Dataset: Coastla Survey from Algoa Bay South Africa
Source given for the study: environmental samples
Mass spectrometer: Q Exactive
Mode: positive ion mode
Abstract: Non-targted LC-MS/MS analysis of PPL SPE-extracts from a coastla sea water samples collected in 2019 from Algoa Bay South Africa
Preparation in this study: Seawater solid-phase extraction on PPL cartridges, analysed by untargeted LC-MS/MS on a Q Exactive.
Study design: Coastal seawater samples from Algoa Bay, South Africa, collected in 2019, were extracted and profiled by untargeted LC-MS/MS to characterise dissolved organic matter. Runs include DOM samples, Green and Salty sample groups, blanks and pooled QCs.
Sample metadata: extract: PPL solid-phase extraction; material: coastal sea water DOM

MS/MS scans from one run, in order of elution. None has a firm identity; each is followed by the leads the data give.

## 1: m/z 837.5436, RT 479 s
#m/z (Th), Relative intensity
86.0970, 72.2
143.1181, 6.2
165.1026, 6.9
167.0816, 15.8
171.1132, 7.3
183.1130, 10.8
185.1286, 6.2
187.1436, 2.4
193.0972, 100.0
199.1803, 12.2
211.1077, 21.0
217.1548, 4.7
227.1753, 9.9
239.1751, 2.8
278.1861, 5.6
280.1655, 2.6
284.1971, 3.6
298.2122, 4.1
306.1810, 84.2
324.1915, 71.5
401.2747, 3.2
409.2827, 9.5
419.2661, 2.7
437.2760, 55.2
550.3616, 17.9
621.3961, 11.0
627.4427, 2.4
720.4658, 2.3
Low-mass fragments fit 171.1132 C8H15N2O2+, 167.0816 C8H11N2O2+, 165.1026 C9H13N2O+, 143.1181 C7H15N2O+, 86.0970 C5H12N+.

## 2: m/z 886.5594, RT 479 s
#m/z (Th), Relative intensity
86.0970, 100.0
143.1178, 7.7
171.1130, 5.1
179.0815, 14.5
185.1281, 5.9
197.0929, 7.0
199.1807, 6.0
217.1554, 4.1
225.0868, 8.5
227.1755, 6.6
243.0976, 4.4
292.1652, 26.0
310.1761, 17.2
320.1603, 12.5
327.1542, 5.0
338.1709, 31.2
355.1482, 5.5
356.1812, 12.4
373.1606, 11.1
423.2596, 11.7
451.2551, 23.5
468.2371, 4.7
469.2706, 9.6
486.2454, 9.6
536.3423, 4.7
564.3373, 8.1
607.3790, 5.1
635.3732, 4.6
Low-mass fragments fit 171.1130 C8H15N2O2+, 86.0970 C5H12N+.

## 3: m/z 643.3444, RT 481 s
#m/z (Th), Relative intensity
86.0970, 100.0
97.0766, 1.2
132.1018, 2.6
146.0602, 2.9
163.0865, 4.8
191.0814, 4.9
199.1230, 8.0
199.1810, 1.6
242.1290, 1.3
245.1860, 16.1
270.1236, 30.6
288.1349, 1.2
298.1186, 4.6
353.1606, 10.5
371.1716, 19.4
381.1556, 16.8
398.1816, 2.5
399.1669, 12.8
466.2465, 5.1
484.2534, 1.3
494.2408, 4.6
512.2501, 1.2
Main product ions: 270.1236 C15H16N3O2+, 86.0970 C5H12N+. Tentative composition C32H47N6O8+.

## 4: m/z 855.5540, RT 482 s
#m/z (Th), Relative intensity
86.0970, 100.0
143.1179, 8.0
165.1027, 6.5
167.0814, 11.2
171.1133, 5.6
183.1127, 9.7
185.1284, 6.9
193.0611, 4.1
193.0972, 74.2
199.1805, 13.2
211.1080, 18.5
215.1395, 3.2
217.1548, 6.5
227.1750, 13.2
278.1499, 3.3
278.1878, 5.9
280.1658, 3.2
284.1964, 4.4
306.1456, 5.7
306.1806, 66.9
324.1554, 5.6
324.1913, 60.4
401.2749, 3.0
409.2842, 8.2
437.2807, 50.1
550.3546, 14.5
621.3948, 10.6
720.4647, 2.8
Low-mass fragments fit 171.1133 C8H15N2O2+, 165.1027 C9H13N2O+, 143.1179 C7H15N2O+, 86.0970 C5H12N+.

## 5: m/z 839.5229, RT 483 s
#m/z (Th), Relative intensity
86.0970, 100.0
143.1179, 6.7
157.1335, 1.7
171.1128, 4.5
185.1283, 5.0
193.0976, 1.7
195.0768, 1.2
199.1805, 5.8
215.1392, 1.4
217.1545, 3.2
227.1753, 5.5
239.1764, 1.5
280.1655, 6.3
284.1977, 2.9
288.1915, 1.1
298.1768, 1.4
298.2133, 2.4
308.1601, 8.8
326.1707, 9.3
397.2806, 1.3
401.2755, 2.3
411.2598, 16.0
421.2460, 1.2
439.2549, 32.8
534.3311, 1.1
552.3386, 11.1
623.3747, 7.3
Low-mass fragments fit 143.1179 C7H15N2O+, 86.0970 C5H12N+.

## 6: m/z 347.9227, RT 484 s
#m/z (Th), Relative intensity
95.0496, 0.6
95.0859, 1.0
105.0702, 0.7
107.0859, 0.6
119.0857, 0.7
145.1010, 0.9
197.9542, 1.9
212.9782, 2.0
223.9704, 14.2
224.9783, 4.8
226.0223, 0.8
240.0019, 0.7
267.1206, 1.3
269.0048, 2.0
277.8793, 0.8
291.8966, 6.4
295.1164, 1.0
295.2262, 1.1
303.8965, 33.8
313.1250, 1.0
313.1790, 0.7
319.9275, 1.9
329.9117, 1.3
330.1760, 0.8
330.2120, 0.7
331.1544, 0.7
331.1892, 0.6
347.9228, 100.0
Ranked ion formulas (unconfirmed): C6H8BrClN3O7+ (54% of fragment height).

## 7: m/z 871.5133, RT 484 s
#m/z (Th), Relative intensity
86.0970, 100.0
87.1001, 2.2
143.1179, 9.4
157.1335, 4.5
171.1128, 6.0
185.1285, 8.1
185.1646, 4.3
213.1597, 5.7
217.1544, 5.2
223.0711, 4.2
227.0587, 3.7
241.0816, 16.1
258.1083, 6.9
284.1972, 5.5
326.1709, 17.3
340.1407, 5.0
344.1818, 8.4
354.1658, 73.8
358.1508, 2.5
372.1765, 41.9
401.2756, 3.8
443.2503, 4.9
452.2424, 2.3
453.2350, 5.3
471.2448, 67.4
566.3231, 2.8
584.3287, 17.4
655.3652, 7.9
Low-mass fragments fit 143.1179 C7H15N2O+, 86.0970 C5H12N+.

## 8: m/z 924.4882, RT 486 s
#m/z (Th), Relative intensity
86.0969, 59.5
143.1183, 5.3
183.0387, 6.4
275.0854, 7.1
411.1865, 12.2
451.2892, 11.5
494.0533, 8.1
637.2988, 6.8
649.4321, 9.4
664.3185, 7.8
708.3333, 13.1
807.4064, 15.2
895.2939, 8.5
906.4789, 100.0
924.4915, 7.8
Neutral losses: H2O to 906.4789. Low-mass fragments fit 143.1183 C7H15N2O+, 86.0969 C5H12N+.

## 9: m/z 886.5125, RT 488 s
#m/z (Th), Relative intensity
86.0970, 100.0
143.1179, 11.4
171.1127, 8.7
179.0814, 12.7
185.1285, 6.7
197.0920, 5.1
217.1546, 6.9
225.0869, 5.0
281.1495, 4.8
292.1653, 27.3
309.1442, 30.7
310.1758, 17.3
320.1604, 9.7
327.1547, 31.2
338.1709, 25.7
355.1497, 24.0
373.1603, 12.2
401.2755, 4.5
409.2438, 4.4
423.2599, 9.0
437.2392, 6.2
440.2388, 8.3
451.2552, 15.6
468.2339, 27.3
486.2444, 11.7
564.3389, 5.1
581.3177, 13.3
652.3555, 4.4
Low-mass fragments fit 143.1179 C7H15N2O+, 86.0970 C5H12N+.

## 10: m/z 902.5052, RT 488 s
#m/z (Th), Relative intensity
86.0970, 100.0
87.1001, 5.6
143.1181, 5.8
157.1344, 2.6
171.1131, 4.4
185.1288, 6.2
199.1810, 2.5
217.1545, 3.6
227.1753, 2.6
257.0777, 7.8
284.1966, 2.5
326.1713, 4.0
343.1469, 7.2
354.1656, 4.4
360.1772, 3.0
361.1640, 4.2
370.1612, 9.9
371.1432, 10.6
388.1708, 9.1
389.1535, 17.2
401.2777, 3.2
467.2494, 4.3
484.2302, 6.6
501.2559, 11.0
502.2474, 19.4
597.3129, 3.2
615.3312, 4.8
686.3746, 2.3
Low-mass fragments fit 143.1181 C7H15N2O+, 86.0970 C5H12N+.

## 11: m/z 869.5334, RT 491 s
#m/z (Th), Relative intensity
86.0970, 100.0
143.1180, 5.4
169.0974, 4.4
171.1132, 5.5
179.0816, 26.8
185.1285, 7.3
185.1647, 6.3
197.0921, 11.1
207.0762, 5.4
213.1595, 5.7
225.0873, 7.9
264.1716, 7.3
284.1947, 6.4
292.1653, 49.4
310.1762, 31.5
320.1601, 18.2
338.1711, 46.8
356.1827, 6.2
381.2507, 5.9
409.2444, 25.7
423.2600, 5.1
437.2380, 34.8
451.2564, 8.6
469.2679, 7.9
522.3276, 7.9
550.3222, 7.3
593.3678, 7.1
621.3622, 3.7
Low-mass fragments fit 171.1132 C8H15N2O2+, 143.1180 C7H15N2O+, 86.0970 C5H12N+.

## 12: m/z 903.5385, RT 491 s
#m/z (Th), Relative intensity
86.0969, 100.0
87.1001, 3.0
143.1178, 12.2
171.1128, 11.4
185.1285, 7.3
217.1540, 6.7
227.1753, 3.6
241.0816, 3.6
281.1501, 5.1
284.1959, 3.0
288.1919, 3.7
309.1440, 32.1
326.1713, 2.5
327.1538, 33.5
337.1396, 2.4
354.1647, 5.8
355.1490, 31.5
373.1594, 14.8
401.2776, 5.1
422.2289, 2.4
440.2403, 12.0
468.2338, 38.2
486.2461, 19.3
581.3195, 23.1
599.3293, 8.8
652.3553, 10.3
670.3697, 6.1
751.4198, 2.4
Low-mass fragments fit 143.1178 C7H15N2O+, 86.0969 C5H12N+.

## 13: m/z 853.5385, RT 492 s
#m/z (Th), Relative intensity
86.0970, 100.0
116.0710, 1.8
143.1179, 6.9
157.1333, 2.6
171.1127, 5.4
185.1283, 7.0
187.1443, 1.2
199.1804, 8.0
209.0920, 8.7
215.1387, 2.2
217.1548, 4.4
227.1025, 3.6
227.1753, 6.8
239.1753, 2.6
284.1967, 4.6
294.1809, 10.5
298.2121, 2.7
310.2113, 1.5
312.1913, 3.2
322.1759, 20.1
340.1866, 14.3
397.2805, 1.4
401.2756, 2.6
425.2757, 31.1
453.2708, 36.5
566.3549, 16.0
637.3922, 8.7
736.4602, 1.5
Low-mass fragments fit 143.1179 C7H15N2O+, 86.0970 C5H12N+.

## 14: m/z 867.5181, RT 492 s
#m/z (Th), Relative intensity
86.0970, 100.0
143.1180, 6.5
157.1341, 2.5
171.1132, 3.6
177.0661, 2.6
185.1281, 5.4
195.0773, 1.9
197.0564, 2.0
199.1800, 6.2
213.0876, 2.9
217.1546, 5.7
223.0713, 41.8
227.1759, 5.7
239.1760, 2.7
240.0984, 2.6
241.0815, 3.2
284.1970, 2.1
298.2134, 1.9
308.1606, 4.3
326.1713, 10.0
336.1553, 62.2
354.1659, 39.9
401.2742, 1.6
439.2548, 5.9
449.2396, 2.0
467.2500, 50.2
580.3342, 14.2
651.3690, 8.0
Low-mass fragments fit 143.1180 C7H15N2O+, 86.0970 C5H12N+.

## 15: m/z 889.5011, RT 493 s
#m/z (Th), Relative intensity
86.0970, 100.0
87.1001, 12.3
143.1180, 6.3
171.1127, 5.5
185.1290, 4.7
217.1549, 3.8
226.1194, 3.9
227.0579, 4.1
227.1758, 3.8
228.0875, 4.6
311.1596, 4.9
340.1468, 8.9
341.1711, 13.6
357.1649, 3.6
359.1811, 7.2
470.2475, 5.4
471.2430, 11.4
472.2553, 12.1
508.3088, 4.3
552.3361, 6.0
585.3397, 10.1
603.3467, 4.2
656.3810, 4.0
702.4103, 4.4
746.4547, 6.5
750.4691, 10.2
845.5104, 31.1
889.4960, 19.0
Low-mass fragments fit 143.1180 C7H15N2O+, 86.0970 C5H12N+.

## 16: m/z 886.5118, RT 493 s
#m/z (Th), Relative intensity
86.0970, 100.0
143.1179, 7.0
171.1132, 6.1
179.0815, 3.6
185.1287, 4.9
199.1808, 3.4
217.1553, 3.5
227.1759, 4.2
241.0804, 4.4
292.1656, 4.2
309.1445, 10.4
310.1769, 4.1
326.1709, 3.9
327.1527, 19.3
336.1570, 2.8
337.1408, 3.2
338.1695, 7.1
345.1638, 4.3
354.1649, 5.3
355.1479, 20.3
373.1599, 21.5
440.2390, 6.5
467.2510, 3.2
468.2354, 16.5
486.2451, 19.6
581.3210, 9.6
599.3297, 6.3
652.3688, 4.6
Low-mass fragments fit 171.1132 C8H15N2O2+, 143.1179 C7H15N2O+, 86.0970 C5H12N+.

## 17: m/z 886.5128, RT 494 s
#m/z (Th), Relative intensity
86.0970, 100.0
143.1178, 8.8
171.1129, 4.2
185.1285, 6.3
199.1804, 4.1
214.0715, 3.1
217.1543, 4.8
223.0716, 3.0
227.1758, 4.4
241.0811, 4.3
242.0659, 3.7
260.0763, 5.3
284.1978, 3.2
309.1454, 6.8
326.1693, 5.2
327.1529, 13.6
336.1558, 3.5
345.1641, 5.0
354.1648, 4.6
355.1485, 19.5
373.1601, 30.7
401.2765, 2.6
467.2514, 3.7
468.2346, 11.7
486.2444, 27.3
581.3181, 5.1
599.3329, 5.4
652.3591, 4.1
Low-mass fragments fit 143.1178 C7H15N2O+, 86.0970 C5H12N+.

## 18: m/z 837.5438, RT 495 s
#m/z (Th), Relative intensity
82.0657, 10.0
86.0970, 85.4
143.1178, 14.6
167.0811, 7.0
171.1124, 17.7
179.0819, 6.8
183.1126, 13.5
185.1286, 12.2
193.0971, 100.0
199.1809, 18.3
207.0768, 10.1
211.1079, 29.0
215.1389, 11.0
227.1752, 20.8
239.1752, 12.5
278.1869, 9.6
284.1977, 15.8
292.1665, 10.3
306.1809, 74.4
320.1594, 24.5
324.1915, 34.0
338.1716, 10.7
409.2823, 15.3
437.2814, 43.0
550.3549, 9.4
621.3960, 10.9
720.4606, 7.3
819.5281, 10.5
Low-mass fragments fit 143.1178 C7H15N2O+, 86.0970 C5H12N+, 82.0657 C5H8N+.

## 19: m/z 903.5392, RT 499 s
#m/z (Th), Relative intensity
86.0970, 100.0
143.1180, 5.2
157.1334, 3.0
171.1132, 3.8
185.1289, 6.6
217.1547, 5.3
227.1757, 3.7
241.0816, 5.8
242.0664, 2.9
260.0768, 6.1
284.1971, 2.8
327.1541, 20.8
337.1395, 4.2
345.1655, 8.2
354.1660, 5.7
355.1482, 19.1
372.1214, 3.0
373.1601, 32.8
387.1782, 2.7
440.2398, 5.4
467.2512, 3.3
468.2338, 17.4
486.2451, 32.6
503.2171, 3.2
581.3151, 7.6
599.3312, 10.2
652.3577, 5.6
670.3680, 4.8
Low-mass fragments fit 143.1180 C7H15N2O+, 86.0970 C5H12N+.
